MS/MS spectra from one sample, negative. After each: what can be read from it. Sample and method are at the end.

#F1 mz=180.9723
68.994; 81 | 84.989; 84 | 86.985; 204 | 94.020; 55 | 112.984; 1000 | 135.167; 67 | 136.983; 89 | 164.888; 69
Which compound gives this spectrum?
Reads as inorganic or metal-containing ion. (p = 0.80). RT = 1598 s Collision energy 21.5.

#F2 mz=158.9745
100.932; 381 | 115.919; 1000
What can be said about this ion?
Reads as inorganic or metal-containing ion. (p = 0.80). RT = 1598 s Collision energy 21.5.

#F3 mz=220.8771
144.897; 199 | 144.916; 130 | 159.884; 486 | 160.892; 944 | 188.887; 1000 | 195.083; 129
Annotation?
Reads as inorganic or metal-containing ion. (p = 0.80). RT = 1599 s Collision energy 21.5.

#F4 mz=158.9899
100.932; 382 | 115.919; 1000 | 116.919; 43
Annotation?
Reads as inorganic or metal-containing ion. (p = 0.80) The spectrum may be mixed. RT = 1599 s Collision energy 21.5.

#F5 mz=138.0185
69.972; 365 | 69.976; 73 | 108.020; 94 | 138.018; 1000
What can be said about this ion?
Reads as inorganic or metal-containing ion. (p = 0.80). RT = 1599 s Collision energy 21.5.

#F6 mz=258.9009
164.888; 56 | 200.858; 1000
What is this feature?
Reads as inorganic or metal-containing ion. A better scan would help confirm this. (p = 0.78). RT = 1599 s Collision energy 21.5.

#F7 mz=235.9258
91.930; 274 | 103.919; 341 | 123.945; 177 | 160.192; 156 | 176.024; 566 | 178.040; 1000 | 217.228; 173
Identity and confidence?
Reads as inorganic or metal-containing ion. A better scan would help confirm this. (p = 0.78). RT = 1599 s Collision energy 21.5.

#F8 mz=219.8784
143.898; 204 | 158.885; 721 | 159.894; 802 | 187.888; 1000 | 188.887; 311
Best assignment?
Reads as inorganic or metal-containing ion. (p = 0.80). RT = 1600 s Collision energy 21.5.

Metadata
Sample origin: Solanum lycopersicum
MS platform: Thermo Q Exactive Plus Orbitrap
Study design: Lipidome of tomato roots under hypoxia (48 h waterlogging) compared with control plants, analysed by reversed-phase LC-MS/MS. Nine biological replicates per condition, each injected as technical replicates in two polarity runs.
Strain: Moneymaker
Method: C30 reversed phase, negative mode
Extract: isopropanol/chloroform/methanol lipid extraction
Material: roots
Treatment: hypoxia (48 h waterlogging)
Data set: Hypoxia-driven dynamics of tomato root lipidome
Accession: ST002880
